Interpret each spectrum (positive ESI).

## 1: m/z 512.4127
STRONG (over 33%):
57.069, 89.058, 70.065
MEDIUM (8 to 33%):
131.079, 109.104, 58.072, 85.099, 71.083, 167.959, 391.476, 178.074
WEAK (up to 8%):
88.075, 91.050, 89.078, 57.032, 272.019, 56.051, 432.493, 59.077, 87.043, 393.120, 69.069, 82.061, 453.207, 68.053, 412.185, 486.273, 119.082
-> Tentative composition C26H58NO8+. This scan alone may not settle the call. Estimated probability 0.88. Observed at 152 s.
Peaks: m/z 57.032 C3H5O+ | m/z 57.069 C4H9+ | m/z 69.069 C5H9+ | m/z 85.099 C6H13+ | m/z 87.043 C4H7O2+ | m/z 89.058 C4H9O2+

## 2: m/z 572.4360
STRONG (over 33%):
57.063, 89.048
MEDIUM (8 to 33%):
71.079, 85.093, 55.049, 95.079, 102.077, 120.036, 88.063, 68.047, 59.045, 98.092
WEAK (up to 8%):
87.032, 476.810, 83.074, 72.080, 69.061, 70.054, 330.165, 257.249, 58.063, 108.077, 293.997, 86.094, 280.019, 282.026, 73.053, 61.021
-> Ion formula C28H62NO10+; adduct and structure open. This scan alone may not settle the call. Much of the strong signal is not assigned to this ion. Observed at 138 s.

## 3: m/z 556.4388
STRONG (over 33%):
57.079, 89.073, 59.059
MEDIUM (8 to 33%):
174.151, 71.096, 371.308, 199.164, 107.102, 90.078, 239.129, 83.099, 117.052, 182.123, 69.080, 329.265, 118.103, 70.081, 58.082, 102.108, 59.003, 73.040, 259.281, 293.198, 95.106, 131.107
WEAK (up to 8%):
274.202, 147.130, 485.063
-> Tentative composition C28H62NO9+. This scan alone may not settle the call. Much of the strong signal is not assigned to this ion. Observed at 151 s.

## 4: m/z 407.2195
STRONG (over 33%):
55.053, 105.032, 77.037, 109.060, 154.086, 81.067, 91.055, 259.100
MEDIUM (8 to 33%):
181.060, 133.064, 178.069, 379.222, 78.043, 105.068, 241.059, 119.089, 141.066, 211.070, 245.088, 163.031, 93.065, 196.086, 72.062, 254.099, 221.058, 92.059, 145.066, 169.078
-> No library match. Candidate ion formulas, none certain: C18H35N2O6S+, score 0.17. Precursor loses CO to 379.222. Low-mass fragments fit 91.055 C7H7+, 55.053 C4H7+. Observed at 144 s.

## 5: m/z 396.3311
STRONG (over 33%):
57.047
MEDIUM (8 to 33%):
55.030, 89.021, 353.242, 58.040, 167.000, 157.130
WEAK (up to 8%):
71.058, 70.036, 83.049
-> Tentative composition C20H46NO6+. This scan alone may not settle the call. Much of the strong signal is not assigned to this ion. Observed at 141 s.

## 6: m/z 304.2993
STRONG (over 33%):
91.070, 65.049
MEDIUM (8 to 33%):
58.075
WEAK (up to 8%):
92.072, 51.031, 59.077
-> Ion formula C21H38N+; adduct and structure open. Much of the strong signal is not assigned to this ion. Observed at 149 s.

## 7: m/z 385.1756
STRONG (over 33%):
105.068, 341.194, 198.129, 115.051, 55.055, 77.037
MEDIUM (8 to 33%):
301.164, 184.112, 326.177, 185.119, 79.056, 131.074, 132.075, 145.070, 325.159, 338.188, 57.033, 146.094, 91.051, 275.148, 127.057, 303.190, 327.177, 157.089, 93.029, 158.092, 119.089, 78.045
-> Tentative composition C21H25N2O5+. Estimated probability 0.58. Observed at 145 s.
Peaks: m/z 55.055 C4H7+ | m/z 57.033 C3H5O+ | m/z 77.037 C6H5+ | m/z 91.051 C2H7N2O2+ | m/z 105.068 C8H9+ | m/z 115.051 C4H7N2O2+ | m/z 184.112 C13H14N+ | m/z 198.129 C14H16N+ | m/z 326.177 C20H24NO3+
Chance of each structure for C21H24N2O5 [M+H]+: CCOC(=O)CN1CC23C=CC(O2)C(C(=O)NCc2ccc(C)cc2)C3C1=O (0.30) | CCCN(Cc1ccc(C)cc1)C(=O)COC(=O)c1cccc([N+](=O)[O-])c1C (0.04) | CCCN(Cc1ccc(C)cc1)C(=O)COC(=O)c1ccc(C)c([N+](=O)[O-])c1 (0.03) | other (0.63)

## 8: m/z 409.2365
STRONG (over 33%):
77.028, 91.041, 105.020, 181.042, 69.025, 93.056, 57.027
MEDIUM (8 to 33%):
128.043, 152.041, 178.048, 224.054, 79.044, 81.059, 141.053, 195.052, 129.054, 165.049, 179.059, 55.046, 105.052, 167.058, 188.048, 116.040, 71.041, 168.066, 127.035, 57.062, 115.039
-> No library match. No confident formula. Observed at 138 s.

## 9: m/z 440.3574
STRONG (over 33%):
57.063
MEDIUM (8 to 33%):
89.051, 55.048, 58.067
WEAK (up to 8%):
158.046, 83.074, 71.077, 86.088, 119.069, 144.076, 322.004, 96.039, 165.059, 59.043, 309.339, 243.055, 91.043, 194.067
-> Tentative composition C22H50NO7+. This scan alone may not settle the call. Much of the strong signal is not assigned to this ion. Observed at 139 s.

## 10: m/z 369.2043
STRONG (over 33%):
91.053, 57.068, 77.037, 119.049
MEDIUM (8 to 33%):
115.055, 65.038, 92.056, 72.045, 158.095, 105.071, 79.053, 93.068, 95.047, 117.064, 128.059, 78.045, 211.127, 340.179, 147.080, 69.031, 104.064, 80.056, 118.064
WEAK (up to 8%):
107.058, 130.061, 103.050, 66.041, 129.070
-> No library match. No confident formula. Low-mass fragments fit 129.070 C10H9+, 117.064 C4H9N2O2+, 115.055 C9H7+, 72.045 C3H6NO+, 57.068 C4H9+. Observed at 144 s.

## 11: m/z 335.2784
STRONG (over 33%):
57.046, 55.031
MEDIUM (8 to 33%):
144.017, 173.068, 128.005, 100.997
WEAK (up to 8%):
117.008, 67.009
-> Tentative composition C18H39O5+. This scan alone may not settle the call. Much of the strong signal is not assigned to this ion. Observed at 141 s.

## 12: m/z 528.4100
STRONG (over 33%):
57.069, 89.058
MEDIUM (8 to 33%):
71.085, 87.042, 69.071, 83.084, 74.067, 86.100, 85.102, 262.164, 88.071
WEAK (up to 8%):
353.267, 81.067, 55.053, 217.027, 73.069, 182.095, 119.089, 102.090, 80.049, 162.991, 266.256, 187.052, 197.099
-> Tentatively CCCCCCCCCCOCCOCCOCCOCCOCCOCCOCCOCCO or a related isomer (C26H54O9, [M+NH4]+). Estimated probability 0.59. Observed at 140 s.
Peaks: m/z 55.053 C4H7+ | m/z 57.069 C4H9+ | m/z 69.071 C5H9+ | m/z 71.085 C5H11+ | m/z 83.084 C6H11+ | m/z 85.102 C6H13+ | m/z 182.095 C13H12N+ | m/z 262.164 C12H24NO5+
Chance of each structure for C26H54O9 [M+NH4]+: CCCCCCCCCCOCCOCCOCCOCCOCCOCCOCCOCCO (0.59) | other (0.41)

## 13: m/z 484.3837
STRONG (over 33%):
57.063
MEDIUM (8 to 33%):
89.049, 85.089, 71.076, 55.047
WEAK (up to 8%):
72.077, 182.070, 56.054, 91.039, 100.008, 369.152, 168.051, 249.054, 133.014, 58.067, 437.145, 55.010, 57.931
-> Tentative composition C24H54NO8+. This scan alone may not settle the call. Much of the strong signal is not assigned to this ion. Observed at 139 s.

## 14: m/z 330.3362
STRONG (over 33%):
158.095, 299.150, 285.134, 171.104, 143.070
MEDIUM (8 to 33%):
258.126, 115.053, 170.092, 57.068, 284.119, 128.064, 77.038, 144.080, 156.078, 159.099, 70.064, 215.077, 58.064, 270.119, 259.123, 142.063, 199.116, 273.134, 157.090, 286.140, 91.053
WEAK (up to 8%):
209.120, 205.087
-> Tentative composition C20H44NO2+. Much of the strong signal is not assigned to this ion. Observed at 147 s.

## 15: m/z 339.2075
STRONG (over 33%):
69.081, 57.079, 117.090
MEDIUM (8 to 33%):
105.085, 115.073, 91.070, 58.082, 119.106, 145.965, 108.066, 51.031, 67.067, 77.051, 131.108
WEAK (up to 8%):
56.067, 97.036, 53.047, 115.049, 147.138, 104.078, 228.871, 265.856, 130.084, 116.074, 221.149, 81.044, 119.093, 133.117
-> Tentative composition C21H27N2O2+. This scan alone may not settle the call. Much of the strong signal is not assigned to this ion. Observed at 151 s.

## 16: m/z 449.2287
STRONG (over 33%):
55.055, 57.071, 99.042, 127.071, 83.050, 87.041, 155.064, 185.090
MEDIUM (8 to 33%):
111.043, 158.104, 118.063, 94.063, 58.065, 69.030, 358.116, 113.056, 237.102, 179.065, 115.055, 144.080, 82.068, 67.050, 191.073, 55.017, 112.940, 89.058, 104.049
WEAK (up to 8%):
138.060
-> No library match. No confident formula. Low-mass fragments fit 104.049 C7H6N+, 89.058 C4H9O2+, 58.065 C3H8N+, 57.071 C4H9+, 55.055 C4H7+, 55.017 C3H3O+. Observed at 143 s.

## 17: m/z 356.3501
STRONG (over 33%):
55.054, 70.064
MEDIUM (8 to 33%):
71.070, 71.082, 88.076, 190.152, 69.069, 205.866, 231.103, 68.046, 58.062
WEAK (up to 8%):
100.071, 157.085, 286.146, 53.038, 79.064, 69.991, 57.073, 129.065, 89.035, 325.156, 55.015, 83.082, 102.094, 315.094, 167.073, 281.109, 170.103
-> Tentative composition C22H46NO2+. This scan alone may not settle the call. Estimated probability 0.85. Observed at 153 s.
Peaks: m/z 53.038 C4H5+ | m/z 55.054 C4H7+ | m/z 69.069 C5H9+ | m/z 70.064 C4H8N+ | m/z 88.076 C4H10NO+

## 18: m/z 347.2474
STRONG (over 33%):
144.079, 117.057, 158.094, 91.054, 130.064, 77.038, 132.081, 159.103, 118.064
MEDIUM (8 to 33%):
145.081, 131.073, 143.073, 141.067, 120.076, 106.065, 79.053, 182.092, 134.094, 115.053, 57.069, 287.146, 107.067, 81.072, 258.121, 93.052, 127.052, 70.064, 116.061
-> Tentative composition C24H31N2+. Estimated probability 0.57. Observed at 147 s.
Peaks: m/z 57.069 C4H9+ | m/z 70.064 C4H8N+ | m/z 77.038 C6H5+ | m/z 79.053 C6H7+ | m/z 91.054 C7H7+ | m/z 106.065 C7H8N+ | m/z 115.053 C9H7+ | m/z 118.064 C8H8N+ | m/z 127.052 C10H7+ | m/z 130.064 C9H8N+ | m/z 132.081 C9H10N+ | m/z 144.079 C10H10N+
Chance of each structure for C24H30N2 [M+H]+: CC1=CC(C)(C)Nc2ccc(C3(C)CC(C)(C)Nc4ccccc43)cc21 (0.16) | other (0.84)

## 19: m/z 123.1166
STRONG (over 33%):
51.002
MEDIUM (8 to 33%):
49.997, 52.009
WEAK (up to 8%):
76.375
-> Tentative composition C9H15+. Much of the strong signal is not assigned to this ion. Observed at 141 s.

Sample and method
Species: Antarctic bacteria
Acquired on: Agilent QTOF
Medium: ISP4
Treatment: lipopolysaccharide (LPS)
Data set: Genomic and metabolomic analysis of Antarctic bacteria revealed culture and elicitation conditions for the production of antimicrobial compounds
Keywords: Metabolome, Antarctic, Bacteria
Repository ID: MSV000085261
